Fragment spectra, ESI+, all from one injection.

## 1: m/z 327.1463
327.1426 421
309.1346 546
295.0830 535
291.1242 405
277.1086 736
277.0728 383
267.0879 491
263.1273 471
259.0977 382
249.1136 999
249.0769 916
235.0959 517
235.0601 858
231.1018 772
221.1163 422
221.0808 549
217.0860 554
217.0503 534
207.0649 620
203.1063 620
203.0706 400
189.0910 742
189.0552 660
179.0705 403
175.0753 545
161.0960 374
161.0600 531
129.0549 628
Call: Likely formula C16H22O7 ([M+H]+, ion C16H23O7+). Observed at 215 s.
Peaks: 327.1426 C16H23O7+ precursor; 309.1346 C16H21O6+ (H2O lost); 291.1242 C16H19O5+ (2 H2O lost); 277.1086 C15H17O5+ (CH6O2 lost); 267.0879 C13H15O6+ (C3H8O lost); 263.1273 C15H19O4+ (CH2O2 + H2O lost); 259.0977 C15H15O4+ (CH8O3 lost); 249.1136 C14H17O4+ (C2H6O3 lost); 249.0769 C13H13O5+ (C3H10O2 lost); 235.0959 C13H15O4+ (C3H8O3 lost); 231.1018 C14H15O3+ (C2H8O4 lost); 221.0808 C12H13O4+; 217.0860 C13H13O3+; 207.0649 C11H11O4+; 203.1063 C13H15O2+; 189.0910 C12H13O2+; 179.0705 C10H11O3+; 175.0753 C11H11O2+; 161.0960 C11H13O+; 161.0600 C10H9O2+; 129.0549 C6H9O3+

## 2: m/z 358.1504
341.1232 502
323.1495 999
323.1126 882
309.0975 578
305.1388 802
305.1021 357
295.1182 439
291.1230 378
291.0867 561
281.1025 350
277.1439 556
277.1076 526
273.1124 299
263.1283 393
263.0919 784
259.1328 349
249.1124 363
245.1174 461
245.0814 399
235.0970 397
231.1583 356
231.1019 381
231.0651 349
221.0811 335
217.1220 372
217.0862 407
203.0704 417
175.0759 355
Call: The ion is C16H24NO8+. Observed at 216 s.
Peaks: 341.1232 C16H21O8+ (NH3 lost); 323.1126 C16H19O7+ (H2O + NH3 lost); 309.0975 C15H17O7+ (CH7NO lost); 305.1021 C16H17O6+ (2 H2O + NH3 lost); 295.1182 C15H19O6+ (CH5NO2 lost); 291.0867 C15H15O6+ (CH9NO2 lost); 281.1025 C14H17O6+ (C2H7NO2 lost); 277.1076 C15H17O5+ (CH7NO3 lost); 263.1283 C15H19O4+ (CH5NO4 lost); 263.0919 C14H15O5+ (C2H9NO3 lost); 249.1124 C14H17O4+; 245.1174 C15H17O3+; 245.0814 C14H13O4+; 235.0970 C13H15O4+; 231.1019 C14H15O3+; 231.0651 C13H11O4+; 221.0811 C12H13O4+; 217.1220 C14H17O2+; 217.0862 C13H13O3+; 175.0759 C11H11O2+

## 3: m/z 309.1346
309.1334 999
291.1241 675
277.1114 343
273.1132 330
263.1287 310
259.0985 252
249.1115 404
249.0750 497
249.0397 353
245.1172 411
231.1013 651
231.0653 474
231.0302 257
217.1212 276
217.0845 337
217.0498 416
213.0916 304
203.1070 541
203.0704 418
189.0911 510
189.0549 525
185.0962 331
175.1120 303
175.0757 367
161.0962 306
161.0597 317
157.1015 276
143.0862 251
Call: Likely formula C16H20O6 ([M+H]+, ion C16H21O6+). Observed at 217 s.
Peaks: 309.1334 C16H21O6+ precursor; 291.1241 C16H19O5+ (H2O lost); 273.1132 C16H17O4+ (2 H2O lost); 263.1287 C15H19O4+ (CH2O2 lost); 259.0985 C15H15O4+ (CH6O2 lost); 249.1115 C14H17O4+ (C2H4O2 lost); 245.1172 C15H17O3+ (CH2O2 + H2O lost); 231.1013 C14H15O3+ (C2H6O3 lost); 231.0653 C13H11O4+ (C3H10O2 lost); 213.0916 C14H13O2+ (C2H8O4 lost); 203.1070 C13H15O2+; 203.0704 C12H11O3+; 189.0911 C12H13O2+; 189.0549 C11H9O3+; 185.0962 C13H13O+; 175.1120 C12H15O+; 175.0757 C11H11O2+; 161.0962 C11H13O+; 161.0597 C10H9O2+; 157.1015 C12H13+; 143.0862 C11H11+

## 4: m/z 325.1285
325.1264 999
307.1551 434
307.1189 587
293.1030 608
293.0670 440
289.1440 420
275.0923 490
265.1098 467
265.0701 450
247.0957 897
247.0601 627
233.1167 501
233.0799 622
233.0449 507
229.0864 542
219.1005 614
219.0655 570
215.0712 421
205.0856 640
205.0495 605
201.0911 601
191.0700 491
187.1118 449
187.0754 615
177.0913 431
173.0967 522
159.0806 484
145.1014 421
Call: Reads as metal adduct ion. Observed at 217 s.

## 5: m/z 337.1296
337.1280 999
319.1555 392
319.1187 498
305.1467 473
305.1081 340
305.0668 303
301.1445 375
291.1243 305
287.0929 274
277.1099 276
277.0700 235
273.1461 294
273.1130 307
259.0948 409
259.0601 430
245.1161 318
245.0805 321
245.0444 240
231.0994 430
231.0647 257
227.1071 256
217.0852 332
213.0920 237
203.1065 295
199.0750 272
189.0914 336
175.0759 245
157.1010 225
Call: Likely formula C17H20O7 ([M+H]+, ion C17H21O7+). Observed at 217 s.
Peaks: 337.1280 C17H21O7+ precursor; 319.1187 C17H19O6+ (H2O lost); 291.1243 C16H19O5+ (CH2O2 lost); 287.0929 C16H15O5+ (CH6O2 lost); 277.1099 C15H17O5+ (C2H4O2 lost); 277.0700 C14H13O6+ (C3H8O lost); 273.1130 C16H17O4+ (CH2O2 + H2O lost); 259.0601 C14H11O5+ (C3H10O2 lost); 245.0805 C14H13O4+ (C3H8O3 lost); 231.0647 C13H11O4+; 227.1071 C15H15O2+; 213.0920 C14H13O2+; 203.1065 C13H15O2+; 199.0750 C13H11O2+; 189.0914 C12H13O2+; 175.0759 C11H11O2+; 157.1010 C12H13+

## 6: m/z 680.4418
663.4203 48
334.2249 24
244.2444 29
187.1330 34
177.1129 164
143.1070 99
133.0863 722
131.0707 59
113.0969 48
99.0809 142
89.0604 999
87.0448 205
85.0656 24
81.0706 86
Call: Likely formula C30H62O15 ([M+NH4]+, ion C30H66NO15+). Likely class: Organooxygen compounds. Observed at 219 s.
Peaks: 663.4203 C30H63O15+ (NH3 lost); 177.1129 C8H17O4+; 143.1070 C8H15O2+; 133.0863 C6H13O3+; 131.0707 C6H11O3+; 113.0969 C7H13O+; 99.0809 C6H11O+; 89.0604 C4H9O2+; 87.0448 C4H7O2+; 81.0706 C6H9+
Ranked candidates for C30H62O15 [M+NH4]+: CCOCCOCCOCCOCCOCCOCCOCCOCCOCCOCCOCCOCCOCCOCCO 0.43; OCCOCCOCCOCCOCCOCCOCCCCOCCOCCOCCOCCOCCOCCOCCO 0.17; other 0.40

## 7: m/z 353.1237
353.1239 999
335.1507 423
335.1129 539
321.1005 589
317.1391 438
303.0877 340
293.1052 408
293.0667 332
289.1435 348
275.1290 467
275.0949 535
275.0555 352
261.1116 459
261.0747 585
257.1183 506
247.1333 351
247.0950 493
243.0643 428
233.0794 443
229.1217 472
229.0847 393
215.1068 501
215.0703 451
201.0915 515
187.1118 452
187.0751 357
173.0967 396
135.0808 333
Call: Likely formula C17H20O8 ([M+H]+, ion C17H21O8+). Observed at 219 s.
Peaks: 353.1239 C17H21O8+ precursor; 335.1129 C17H19O7+ (H2O lost); 321.1005 C16H17O7+ (CH4O lost); 303.0877 C16H15O6+ (CH6O2 lost); 293.1052 C15H17O6+ (C2H4O2 lost); 293.0667 C14H13O7+ (C3H8O lost); 275.1290 C16H19O4+ (CH2O4 lost); 275.0555 C14H11O6+ (C3H10O2 lost); 261.1116 C15H17O4+ (C2H4O4 lost); 257.1183 C16H17O3+ (CH4O5 lost); 247.1333 C15H19O3+; 215.1068 C14H15O2+; 215.0703 C13H11O3+; 201.0915 C13H13O2+; 187.1118 C13H15O+; 187.0751 C12H11O2+; 173.0967 C12H13O+; 135.0808 C9H11O+
Ranked candidates for C17H20O8 [M+H]+: Perenniporide d, CCc1c(OC)cc2c(c1O)C(=O)CC1(OC)OC(=O)C(O)CC21O 0.06; COC(=O)CC1(C)C=C(CC2=CC(C)(CC(=O)OC)OC2=O)C(=O)O1 0.05; COC(=O)CC1C(=O)CC2(CC1=O)CC(=O)C(CC(=O)OC)C(=O)C2 0.03; COC(C=O)C12CCC3OC(=O)C4(OC1O)C1C(CC342)OC(=O)C1C 0.03; other 0.83

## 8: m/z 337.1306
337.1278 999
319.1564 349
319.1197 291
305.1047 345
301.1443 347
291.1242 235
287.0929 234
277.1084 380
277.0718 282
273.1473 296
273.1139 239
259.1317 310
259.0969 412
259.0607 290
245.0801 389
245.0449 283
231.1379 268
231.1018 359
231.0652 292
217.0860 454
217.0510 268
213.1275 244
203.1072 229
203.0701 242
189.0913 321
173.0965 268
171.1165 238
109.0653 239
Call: Ion formula probably C17H21O7+. A better scan would help confirm this. Observed at 223 s.
Peaks: 337.1278 C17H21O7+ precursor; 319.1197 C17H19O6+ (H2O lost); 305.1047 C16H17O6+ (CH4O lost); 291.1242 C16H19O5+ (CH2O2 lost); 287.0929 C16H15O5+ (CH6O2 lost); 277.1084 C15H17O5+ (C2H4O2 lost); 277.0718 C14H13O6+ (C3H8O lost); 273.1139 C16H17O4+ (CH2O2 + H2O lost); 259.0969 C15H15O4+ (C2H6O3 lost); 259.0607 C14H11O5+ (C3H10O2 lost); 231.1379 C15H19O2+; 231.1018 C14H15O3+; 231.0652 C13H11O4+; 217.0860 C13H13O3+; 217.0510 C12H9O4+; 213.1275 C15H17O+; 203.1072 C13H15O2+; 203.0701 C12H11O3+; 189.0913 C12H13O2+; 173.0965 C12H13O+; 171.1165 C13H15+; 109.0653 C7H9O+

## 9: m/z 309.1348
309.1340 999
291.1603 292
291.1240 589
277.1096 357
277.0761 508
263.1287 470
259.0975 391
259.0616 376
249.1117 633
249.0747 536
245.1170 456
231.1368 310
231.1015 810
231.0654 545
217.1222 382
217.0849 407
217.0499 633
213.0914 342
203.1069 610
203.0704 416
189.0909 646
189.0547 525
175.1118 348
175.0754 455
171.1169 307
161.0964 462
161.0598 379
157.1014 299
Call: Likely formula C16H20O6 ([M+H]+, ion C16H21O6+). Observed at 223 s.
Peaks: 309.1340 C16H21O6+ precursor; 291.1240 C16H19O5+ (H2O lost); 277.1096 C15H17O5+ (CH4O lost); 263.1287 C15H19O4+ (CH2O2 lost); 259.0975 C15H15O4+ (CH6O2 lost); 249.1117 C14H17O4+ (C2H4O2 lost); 245.1170 C15H17O3+ (CH2O2 + H2O lost); 231.1015 C14H15O3+ (C2H6O3 lost); 231.0654 C13H11O4+ (C3H10O2 lost); 217.1222 C14H17O2+ (C2H4O4 lost); 213.0914 C14H13O2+ (C2H8O4 lost); 203.1069 C13H15O2+; 203.0704 C12H11O3+; 189.0909 C12H13O2+; 189.0547 C11H9O3+; 175.1118 C12H15O+; 175.0754 C11H11O2+; 171.1169 C13H15+; 161.0964 C11H13O+; 161.0598 C10H9O2+; 157.1014 C12H13+

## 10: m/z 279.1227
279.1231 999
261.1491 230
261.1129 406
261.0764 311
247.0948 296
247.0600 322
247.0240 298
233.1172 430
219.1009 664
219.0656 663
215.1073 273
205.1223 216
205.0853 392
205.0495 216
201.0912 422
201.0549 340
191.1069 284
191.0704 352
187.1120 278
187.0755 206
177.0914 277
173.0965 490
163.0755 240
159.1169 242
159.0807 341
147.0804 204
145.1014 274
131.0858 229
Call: The ion is C15H19O5+. Observed at 224 s.
Peaks: 279.1231 C15H19O5+ precursor; 261.1129 C15H17O4+ (H2O lost); 233.1172 C14H17O3+ (CH2O2 lost); 219.0656 C12H11O4+ (C3H8O lost); 215.1073 C14H15O2+ (CH2O2 + H2O lost); 205.1223 C13H17O2+ (C2H2O3 lost); 205.0495 C11H9O4+ (C4H10O lost); 201.0912 C13H13O2+ (C2H6O3 lost); 201.0549 C12H9O3+ (C3H10O2 lost); 191.1069 C12H15O2+ (C3H4O3 lost); 191.0704 C11H11O3+ (C4H8O2 lost); 187.1120 C13H15O+ (C2H4O4 lost); 187.0755 C12H11O2+ (C3H8O3 lost); 177.0914 C11H13O2+; 173.0965 C12H13O+; 163.0755 C10H11O2+; 159.1169 C12H15+; 159.0807 C11H11O+; 147.0804 C10H11O+; 145.1014 C11H13+; 131.0858 C10H11+

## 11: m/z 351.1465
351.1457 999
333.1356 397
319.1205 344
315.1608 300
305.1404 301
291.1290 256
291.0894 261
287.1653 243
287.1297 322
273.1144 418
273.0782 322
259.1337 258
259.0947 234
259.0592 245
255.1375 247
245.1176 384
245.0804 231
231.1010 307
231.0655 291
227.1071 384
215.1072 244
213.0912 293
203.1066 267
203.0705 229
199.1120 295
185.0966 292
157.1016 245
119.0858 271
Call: Ion formula probably C18H23O7+. A better scan would help confirm this. Observed at 224 s.
Peaks: 351.1457 C18H23O7+ precursor; 333.1356 C18H21O6+ (H2O lost); 319.1205 C17H19O6+ (CH4O lost); 305.1404 C17H21O5+ (CH2O2 lost); 291.0894 C15H15O6+ (C3H8O lost); 287.1297 C17H19O4+ (CH2O2 + H2O lost); 273.1144 C16H17O4+ (C2H6O3 lost); 273.0782 C15H13O5+ (C3H10O2 lost); 259.1337 C16H19O3+ (C2H4O4 lost); 255.1375 C17H19O2+ (CH4O5 lost); 245.1176 C15H17O3+; 245.0804 C14H13O4+; 231.1010 C14H15O3+; 231.0655 C13H11O4+; 227.1071 C15H15O2+; 215.1072 C14H15O2+; 213.0912 C14H13O2+; 203.1066 C13H15O2+; 203.0705 C12H11O3+; 199.1120 C14H15O+; 185.0966 C13H13O+; 157.1016 C12H13+; 119.0858 C9H11+

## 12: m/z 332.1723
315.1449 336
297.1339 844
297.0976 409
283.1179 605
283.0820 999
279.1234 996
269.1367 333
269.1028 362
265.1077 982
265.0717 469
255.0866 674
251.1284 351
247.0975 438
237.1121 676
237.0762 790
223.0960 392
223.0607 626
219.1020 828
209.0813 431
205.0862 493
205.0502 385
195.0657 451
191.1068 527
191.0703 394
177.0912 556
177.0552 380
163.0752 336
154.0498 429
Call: The ion is C15H26NO7+. Observed at 225 s.
Peaks: 315.1449 C15H23O7+ (NH3 lost); 297.1339 C15H21O6+ (H2O + NH3 lost); 283.1179 C14H19O6+ (CH7NO lost); 279.1234 C15H19O5+ (2 H2O + NH3 lost); 269.1028 C13H17O6+ (C2H9NO lost); 265.1077 C14H17O5+ (CH9NO2 lost); 255.0866 C12H15O6+ (C3H11NO lost); 251.1284 C14H19O4+ (CH7NO3 lost); 247.0975 C14H15O4+ (CH11NO3 lost); 237.1121 C13H17O4+ (C2H9NO3 lost); 237.0762 C12H13O5+ (C3H13NO2 lost); 223.0960 C12H15O4+; 219.1020 C13H15O3+; 205.0862 C12H13O3+; 191.1068 C12H15O2+; 177.0912 C11H13O2+; 177.0552 C10H9O3+; 163.0752 C10H11O2+; 154.0498 C7H8NO3+

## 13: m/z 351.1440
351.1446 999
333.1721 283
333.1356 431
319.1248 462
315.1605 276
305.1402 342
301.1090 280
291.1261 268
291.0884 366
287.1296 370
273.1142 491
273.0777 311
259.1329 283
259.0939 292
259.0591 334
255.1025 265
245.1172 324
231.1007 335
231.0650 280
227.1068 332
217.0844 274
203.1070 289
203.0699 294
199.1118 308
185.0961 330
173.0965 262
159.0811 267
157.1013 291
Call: Ion formula probably C18H23O7+. Observed at 225 s.
Peaks: 351.1446 C18H23O7+ precursor; 333.1356 C18H21O6+ (H2O lost); 305.1402 C17H21O5+ (CH2O2 lost); 301.1090 C17H17O5+ (CH6O2 lost); 291.1261 C16H19O5+ (C2H4O2 lost); 291.0884 C15H15O6+ (C3H8O lost); 287.1296 C17H19O4+ (CH2O2 + H2O lost); 273.1142 C16H17O4+ (C2H6O3 lost); 273.0777 C15H13O5+ (C3H10O2 lost); 259.1329 C16H19O3+ (C2H4O4 lost); 255.1025 C16H15O3+ (C2H8O4 lost); 245.1172 C15H17O3+; 231.0650 C13H11O4+; 227.1068 C15H15O2+; 203.1070 C13H15O2+; 203.0699 C12H11O3+; 199.1118 C14H15O+; 185.0961 C13H13O+; 173.0965 C12H13O+; 159.0811 C11H11O+; 157.1013 C12H13+

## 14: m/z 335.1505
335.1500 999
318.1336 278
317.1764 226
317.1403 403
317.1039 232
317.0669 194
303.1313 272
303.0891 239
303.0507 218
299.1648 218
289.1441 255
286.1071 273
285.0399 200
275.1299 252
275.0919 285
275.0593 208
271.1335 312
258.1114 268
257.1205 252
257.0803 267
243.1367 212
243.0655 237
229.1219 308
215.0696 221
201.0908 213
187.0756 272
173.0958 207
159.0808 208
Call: Likely formula C18H22O6 ([M+H]+, ion C18H23O6+). Observed at 226 s.
Peaks: 335.1500 C18H23O6+ precursor; 317.1403 C18H21O5+ (H2O lost); 289.1441 C17H21O4+ (CH2O2 lost); 275.1299 C16H19O4+ (C2H4O2 lost); 275.0919 C15H15O5+ (C3H8O lost); 271.1335 C17H19O3+ (CH2O2 + H2O lost); 258.1114 C12H18O6+•; 257.0803 C15H13O4+ (C3H10O2 lost); 229.1219 C15H17O2+; 201.0908 C13H13O2+; 187.0756 C12H11O2+; 173.0958 C12H13O+; 159.0808 C11H11O+

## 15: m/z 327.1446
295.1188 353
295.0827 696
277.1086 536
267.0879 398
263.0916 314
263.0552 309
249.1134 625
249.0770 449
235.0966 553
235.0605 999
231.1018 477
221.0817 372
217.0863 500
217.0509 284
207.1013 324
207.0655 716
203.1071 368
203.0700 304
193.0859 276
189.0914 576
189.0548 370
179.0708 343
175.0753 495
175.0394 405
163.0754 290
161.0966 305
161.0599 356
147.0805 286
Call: Reads as calcium adduct ion (CaC13H28O5Na+). Observed at 228 s.

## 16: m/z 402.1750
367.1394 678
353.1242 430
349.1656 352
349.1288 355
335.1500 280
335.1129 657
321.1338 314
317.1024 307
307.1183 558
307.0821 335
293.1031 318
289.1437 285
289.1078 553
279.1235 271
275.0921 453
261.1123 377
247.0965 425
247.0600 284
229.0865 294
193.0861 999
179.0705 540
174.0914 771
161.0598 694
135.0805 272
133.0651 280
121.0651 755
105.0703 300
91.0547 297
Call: The ion is C18H28NO9+. A better scan would help confirm this. Observed at 228 s.
Peaks: 367.1394 C18H23O8+ (H2O + NH3 lost); 353.1242 C17H21O8+ (CH7NO lost); 349.1288 C18H21O7+ (2 H2O + NH3 lost); 335.1129 C17H19O7+ (CH9NO2 lost); 321.1338 C17H21O6+ (CH7NO3 lost); 317.1024 C17H17O6+ (CH11NO3 lost); 307.1183 C16H19O6+ (C2H9NO3 lost); 307.0821 C15H15O7+ (C3H13NO2 lost); 293.1031 C15H17O6+; 289.1437 C17H21O4+; 289.1078 C16H17O5+; 279.1235 C15H19O5+; 275.0921 C15H15O5+; 261.1123 C15H17O4+; 193.0861 C11H13O3+; 179.0705 C10H11O3+; 174.0914 C11H12NO+; 161.0598 C10H9O2+; 135.0805 C9H11O+; 133.0651 C9H9O+; 121.0651 C8H9O+; 105.0703 C8H9+; 91.0547 C7H7+

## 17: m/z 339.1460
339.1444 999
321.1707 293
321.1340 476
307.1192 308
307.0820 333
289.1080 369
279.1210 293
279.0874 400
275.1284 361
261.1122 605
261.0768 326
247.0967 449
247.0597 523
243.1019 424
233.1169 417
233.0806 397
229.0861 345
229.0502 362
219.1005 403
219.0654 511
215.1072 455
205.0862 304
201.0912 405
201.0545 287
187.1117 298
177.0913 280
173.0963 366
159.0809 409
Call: Likely formula C17H22O7 ([M+H]+, ion C17H23O7+). Observed at 229 s.
Peaks: 339.1444 C17H23O7+ precursor; 321.1340 C17H21O6+ (H2O lost); 307.1192 C16H19O6+ (CH4O lost); 289.1080 C16H17O5+ (CH6O2 lost); 279.0874 C14H15O6+ (C3H8O lost); 275.1284 C16H19O4+ (CH2O2 + H2O lost); 261.1122 C15H17O4+ (C2H6O3 lost); 261.0768 C14H13O5+ (C3H10O2 lost); 247.0967 C14H15O4+ (C3H8O3 lost); 243.1019 C15H15O3+ (C2H8O4 lost); 233.1169 C14H17O3+; 233.0806 C13H13O4+; 229.0861 C14H13O3+; 219.0654 C12H11O4+; 215.1072 C14H15O2+; 205.0862 C12H13O3+; 201.0912 C13H13O2+; 187.1117 C13H15O+; 177.0913 C11H13O2+; 173.0963 C12H13O+; 159.0809 C11H11O+

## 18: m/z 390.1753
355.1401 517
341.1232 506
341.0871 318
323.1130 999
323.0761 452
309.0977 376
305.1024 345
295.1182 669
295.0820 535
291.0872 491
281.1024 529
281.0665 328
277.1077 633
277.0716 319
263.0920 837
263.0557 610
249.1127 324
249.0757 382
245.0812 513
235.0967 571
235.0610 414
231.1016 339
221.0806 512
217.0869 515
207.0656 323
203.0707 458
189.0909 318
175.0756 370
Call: Likely formula C17H24O9 ([M+NH4]+, ion C17H28NO9+). A better scan would help confirm this. Observed at 229 s.
Peaks: 355.1401 C17H23O8+ (H2O + NH3 lost); 341.1232 C16H21O8+ (CH7NO lost); 323.1130 C16H19O7+ (CH9NO2 lost); 309.0977 C15H17O7+ (C2H11NO2 lost); 305.1024 C16H17O6+ (CH11NO3 lost); 295.1182 C15H19O6+ (C2H9NO3 lost); 295.0820 C14H15O7+ (C3H13NO2 lost); 291.0872 C15H15O6+ (C2H13NO3 lost); 281.1024 C14H17O6+; 277.1077 C15H17O5+; 277.0716 C14H13O6+; 263.0920 C14H15O5+; 249.1127 C14H17O4+; 245.0812 C14H13O4+; 231.1016 C14H15O3+; 207.0656 C11H11O4+; 203.0707 C12H11O3+; 189.0909 C12H13O2+; 175.0756 C11H11O2+

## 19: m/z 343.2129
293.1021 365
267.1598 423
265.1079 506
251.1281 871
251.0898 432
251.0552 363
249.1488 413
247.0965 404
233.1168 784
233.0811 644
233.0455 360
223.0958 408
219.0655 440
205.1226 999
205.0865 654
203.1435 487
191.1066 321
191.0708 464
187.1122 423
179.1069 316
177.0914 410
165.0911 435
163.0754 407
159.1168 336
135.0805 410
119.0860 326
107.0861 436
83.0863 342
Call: Ion formula probably C18H31O6+. A better scan would help confirm this. Much of the strong signal is not assigned to this ion. Observed at 229 s.

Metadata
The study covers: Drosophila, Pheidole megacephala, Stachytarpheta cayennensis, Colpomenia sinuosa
MS platform: Q Exactive
Method: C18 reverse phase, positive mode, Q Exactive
Latitude and longitude as deposited: 21.64 N, 158.06 W
Material: seawater dissolved organic matter
Extract: methanol (100%)
Dataset: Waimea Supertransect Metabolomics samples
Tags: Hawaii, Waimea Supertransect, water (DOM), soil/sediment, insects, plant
